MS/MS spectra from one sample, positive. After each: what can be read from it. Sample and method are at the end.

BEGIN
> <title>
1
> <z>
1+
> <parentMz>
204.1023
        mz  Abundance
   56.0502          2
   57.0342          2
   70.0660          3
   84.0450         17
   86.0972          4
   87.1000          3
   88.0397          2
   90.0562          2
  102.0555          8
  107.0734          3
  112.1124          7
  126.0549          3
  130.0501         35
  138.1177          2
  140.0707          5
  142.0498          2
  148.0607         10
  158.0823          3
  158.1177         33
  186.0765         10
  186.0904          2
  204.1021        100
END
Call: Fragments with one fitting formula: 126.0549 C6H8NO2+, 84.0450 C4H6NO+, 56.0502 C3H6N+. tR 0.4 min.

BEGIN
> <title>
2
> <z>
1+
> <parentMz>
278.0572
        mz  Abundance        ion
   52.0041          5
   59.0309          6
  164.0140         13 C6H7NNaOS+
  170.8003          8
  244.8697          8
  261.0305        100 C10H10N2NaO3S+
  278.0563         55 C10H13N3NaO3S+ (precursor)
END
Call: Likely formula C10H13N3O3S ([M+Na]+, ion C10H13N3NaO3S+). Class: Benzene and substituted derivatives. This ion alone may not settle the call. tR 0.6 min.

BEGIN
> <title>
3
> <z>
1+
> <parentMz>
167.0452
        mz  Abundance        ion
   94.0294          2
  104.0137          3
  112.0396          3
  122.0240          7 C6H4NO2+
  140.0343        100 C6H6NO3+
  167.0453         97 C7H7N2O3+ (precursor)
END
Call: [M+H]+ of C7H6N2O3, probably 6-carbamoylpyridine-2-carboxylic acid, NC(=O)c1cccc(C(=O)O)n1. Class: Pyridines and derivatives. tR 0.6 min.
Ranked candidates for C7H6N2O3 [M+H]+: 6-carbamoylpyridine-2-carboxylic acid, NC(=O)c1cccc(C(=O)O)n1 (0.72); none of these (0.28)

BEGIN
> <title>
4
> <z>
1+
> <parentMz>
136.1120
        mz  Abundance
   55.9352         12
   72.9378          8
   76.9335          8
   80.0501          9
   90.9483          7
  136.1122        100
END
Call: Composition C9H14N+; not identified further. Possibly formed in the source. tR 2.0 min.

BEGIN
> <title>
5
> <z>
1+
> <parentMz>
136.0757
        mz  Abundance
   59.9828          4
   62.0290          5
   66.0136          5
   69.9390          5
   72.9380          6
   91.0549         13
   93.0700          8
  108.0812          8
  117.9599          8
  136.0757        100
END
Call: Composition C8H10NO+; not identified further. tR 2.8 min.

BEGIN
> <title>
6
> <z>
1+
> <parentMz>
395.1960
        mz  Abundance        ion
  120.0811          5  C8H10N+
  124.0756          6 C7H10NO+
  212.1069          4
  226.1231          5 C15H16NO+
  271.1203        100 C16H17NO3+•
  272.1281         28 C16H18NO3+
  395.1992         16 C23H27N2O4+ (precursor)
END
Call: Best ion formula, uncertain: C23H27N2O4+. tR 3.2 min.

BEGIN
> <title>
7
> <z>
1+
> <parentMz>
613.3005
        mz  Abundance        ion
  154.9097          8
  202.0853         22 C10H10N4O+•
  313.1528         17 C16H22N2NaO3+
  325.1541         14 C17H22N2NaO3+
  365.1479        100 C19H22N2NaO4+
END
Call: Best ion formula, uncertain: C33H42N4NaO6+. Class: Tetrapyrroles and derivatives. tR 3.8 min.

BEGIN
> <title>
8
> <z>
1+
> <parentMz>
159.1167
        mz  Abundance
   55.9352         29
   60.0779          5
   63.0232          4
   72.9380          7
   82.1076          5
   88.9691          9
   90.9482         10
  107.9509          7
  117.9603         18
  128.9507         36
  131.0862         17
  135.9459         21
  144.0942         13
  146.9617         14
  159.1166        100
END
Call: Composition C12H15+; not identified further. Possibly formed in the source. tR 5.2 min.

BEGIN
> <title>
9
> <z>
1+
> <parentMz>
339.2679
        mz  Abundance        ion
   81.0706          8    C6H9+
   95.0860         10   C7H11+
  107.0859         14   C8H11+
  109.0650          9   C7H9O+
  109.1015          9   C8H13+
  121.1019         11   C9H13+
  123.0416         12
  123.0807         10  C8H11O+
  123.1169          7   C9H15+
  135.1172         11  C10H15+
  137.0578          8
  147.1167         13  C11H15+
  159.1166          9  C12H15+
  161.1321         12  C12H17+
  209.0791         15
  215.1798          7  C16H23+
  227.1803          9  C17H23+
  229.1591         12 C16H21O+
  243.1748          7 C17H23O+
  269.2259         12
  321.2568         42
  339.2685        100 C24H35O+ (precursor)
END
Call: Best ion formula, uncertain: C24H35O+. tR 5.3 min.
Ranked candidates for C24H34O [M+H]+: CC12CCC3C(CCC4CC(=C5C=CC=C5)CCC43C)C1CCC2O (0.21); CC(=O)C1CCC2C3CCC4CC(=C5C=C5)CCC4(C)C3CCC12C (0.05); none of these (0.74)

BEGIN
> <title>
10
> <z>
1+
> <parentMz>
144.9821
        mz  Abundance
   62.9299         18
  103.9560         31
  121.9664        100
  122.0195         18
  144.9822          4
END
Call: Reads as inorganic or metal-containing ion. tR 12.1 min.

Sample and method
Organism: Homo sapiens
Acquired on: Q Exactive
Preparation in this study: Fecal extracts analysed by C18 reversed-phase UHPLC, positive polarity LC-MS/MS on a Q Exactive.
Sample: time: day 05; method: C18 RP-UHPLC, positive LC-MS/MS, Q Exactive; material: feces
Study: SEED - Hyperbaric Follow-Up Nov 2020
